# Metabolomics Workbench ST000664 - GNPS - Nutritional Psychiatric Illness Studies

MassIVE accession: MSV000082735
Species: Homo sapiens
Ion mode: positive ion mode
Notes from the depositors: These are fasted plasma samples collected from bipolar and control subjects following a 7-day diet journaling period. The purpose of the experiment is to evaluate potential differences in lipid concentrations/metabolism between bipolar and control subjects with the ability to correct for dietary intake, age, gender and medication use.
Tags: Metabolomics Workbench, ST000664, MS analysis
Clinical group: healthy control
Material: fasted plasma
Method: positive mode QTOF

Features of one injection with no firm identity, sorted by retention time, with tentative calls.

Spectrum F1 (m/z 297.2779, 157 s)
55.057 8
69.071 11
81.071 6 C6H9+
83.086 7 C6H11+
93.071 7 C7H9+
95.087 9
97.101 10 C7H13+
107.086 6 C8H11+
111.116 6
121.101 13 C9H13+
125.096 5 C8H13O+
135.118 14 C10H15+
139.112 7 C9H15O+
149.133 14 C11H17+
153.125 5
163.147 9
167.145 6
177.163 7
191.182 6
247.242 54 C18H31+ (CH6O2 lost)
265.252 64 C18H33O+ (CH4O lost)
297.279 100 C19H37O2+ (precursor)
Result: Ion formula C19H37O2+; adduct and structure open. Confidence 1.00.

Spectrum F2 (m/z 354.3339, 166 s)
55.057 6
59.051 9
69.071 9
81.072 10
83.087 8 C6H11+
95.084 13
97.101 7 C7H13+
103.076 16 C5H11O2+
125.135 7
128.110 6
137.131 6
147.117 12 C11H15+
161.133 13 C12H17+
175.147 20
179.145 13
212.201 15 C13H26NO+
219.214 7
228.206 6
301.291 32 C22H37+ (2 H2O + NH3 lost)
319.302 84 C22H39O+ (H2O + NH3 lost)
336.330 100
337.310 36 C22H41O2+ (NH3 lost)
Result: Ion formula C22H44NO2+; adduct and structure open. Confidence 1.00.

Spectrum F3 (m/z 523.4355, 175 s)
59.063 16
60.084 4
159.118 10 C12H15+
184.076 14
185.077 9
219.179 2
407.409 10
469.393 7 C28H53O5+ (C4H6 lost)
469.412 15
470.399 10
487.419 54 C32H55O3+ (2 H2O lost)
488.417 28
505.252 11
505.426 100 C32H57O4+ (H2O lost)
506.436 15 C32H58O4+•
523.440 56 C32H59O5+ (precursor)
Result: Ion formula probably C32H59O5+. Confidence 0.60.

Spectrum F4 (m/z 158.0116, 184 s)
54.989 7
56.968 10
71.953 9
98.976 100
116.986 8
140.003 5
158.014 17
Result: Likely inorganic or metal-containing ion. Confidence 0.80.

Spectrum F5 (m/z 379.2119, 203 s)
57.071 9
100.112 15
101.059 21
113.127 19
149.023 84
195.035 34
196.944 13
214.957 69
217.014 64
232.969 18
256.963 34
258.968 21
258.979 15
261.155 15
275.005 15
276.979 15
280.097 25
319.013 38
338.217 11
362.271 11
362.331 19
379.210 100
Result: Ion formula probably C21H31O6+. This scan alone may not settle the call.

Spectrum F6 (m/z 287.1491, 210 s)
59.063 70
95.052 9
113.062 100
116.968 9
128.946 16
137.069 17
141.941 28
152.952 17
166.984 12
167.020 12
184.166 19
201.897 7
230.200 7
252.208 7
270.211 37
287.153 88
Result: Ion formula probably C14H23O6+. This ion alone may not settle the call.

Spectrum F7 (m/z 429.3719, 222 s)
59.063 10
137.095 3
165.091 100 C10H13O2+
166.096 3
177.089 3
179.105 3
195.037 5
205.121 6
268.266 6
309.166 2
341.022 5
370.964 3
371.055 9
383.327 19
383.350 3
394.395 5
412.385 7
412.400 3
429.376 86 C29H49O2+ (precursor)
Result: Ion formula probably C29H49O2+. This scan alone may not settle the call. Confidence 0.77.

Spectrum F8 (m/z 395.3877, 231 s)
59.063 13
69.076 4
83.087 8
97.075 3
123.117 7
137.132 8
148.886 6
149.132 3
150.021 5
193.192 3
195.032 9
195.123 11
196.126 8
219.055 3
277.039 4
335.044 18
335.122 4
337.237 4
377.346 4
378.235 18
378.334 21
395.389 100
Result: Ion formula probably C26H51O2+. This scan alone may not settle the call.

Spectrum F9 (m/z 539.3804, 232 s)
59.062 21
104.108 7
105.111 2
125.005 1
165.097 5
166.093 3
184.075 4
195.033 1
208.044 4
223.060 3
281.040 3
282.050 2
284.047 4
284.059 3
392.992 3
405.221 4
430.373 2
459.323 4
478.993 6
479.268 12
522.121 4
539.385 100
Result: Fragments with one fitting formula: 104.108 C5H14NO+, 59.062 C2H7N2+. Possible markers: 104.108 (choline). No confident formula. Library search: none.

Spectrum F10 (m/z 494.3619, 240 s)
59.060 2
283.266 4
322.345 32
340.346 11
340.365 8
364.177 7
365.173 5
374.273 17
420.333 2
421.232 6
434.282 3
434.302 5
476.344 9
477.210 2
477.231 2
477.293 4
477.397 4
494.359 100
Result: Ion formula probably C25H53NO6P+.

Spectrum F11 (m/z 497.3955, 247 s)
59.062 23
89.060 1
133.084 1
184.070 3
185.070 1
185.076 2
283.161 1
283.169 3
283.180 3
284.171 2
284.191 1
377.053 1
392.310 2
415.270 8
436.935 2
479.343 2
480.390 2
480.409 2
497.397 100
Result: Ion formula C28H53N2O5+; adduct and structure open. This ion alone may not settle the call.

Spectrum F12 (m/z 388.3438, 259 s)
55.056 2
57.072 4
71.087 4
83.049 4 C5H7O+
101.060 14 C5H9O2+
111.045 14 C6H7O2+
129.054 72 C6H9O3+
147.065 19 C6H11O4+
241.180 19
259.190 28 C14H27O4+ (piece *OC(=O)CCCCC(=O)OCC(CC)CCCC)
371.232 8
371.316 100 C22H43O4+ (NH3 lost)
388.341 9 C22H46NO4+ (precursor)
Result: [M+NH4]+ of C22H42O4, probably Di(2-ethylhexyl) adipate, CCCCC(CC)COC(=O)CCCCC(=O)OCC(CC)CCCC. Likely class: Fatty Acyls. Confidence 0.85.
Ranked candidates for C22H42O4 [M+NH4]+: Di(2-ethylhexyl) adipate, CCCCC(CC)COC(=O)CCCCC(=O)OCC(CC)CCCC (85%) | Dioctyl adipate, CCCCCCCCOC(=O)CCCCC(=O)OCCCCCCCC (7%) | other (8%)

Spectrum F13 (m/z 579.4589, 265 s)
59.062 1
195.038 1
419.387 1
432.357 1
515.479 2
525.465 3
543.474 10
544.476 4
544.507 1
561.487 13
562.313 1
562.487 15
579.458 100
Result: Ion formula probably C33H64NaO6+. This ion alone may not settle the call.

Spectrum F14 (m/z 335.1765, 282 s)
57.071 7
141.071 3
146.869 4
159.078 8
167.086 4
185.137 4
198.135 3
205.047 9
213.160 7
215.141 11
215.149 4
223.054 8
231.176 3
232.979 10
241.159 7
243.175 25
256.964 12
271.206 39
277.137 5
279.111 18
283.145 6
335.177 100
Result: Fragments with one fitting formula: 141.071 C11H9+, 57.071 C4H9+. No confident formula. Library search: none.

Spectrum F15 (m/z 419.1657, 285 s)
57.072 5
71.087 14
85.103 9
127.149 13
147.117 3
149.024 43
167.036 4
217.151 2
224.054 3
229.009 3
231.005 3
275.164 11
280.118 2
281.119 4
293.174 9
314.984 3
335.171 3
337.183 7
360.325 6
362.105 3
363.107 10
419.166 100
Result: Fragments with one fitting formula: 147.117 C11H15+, 127.149 C9H19+. No confident formula. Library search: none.
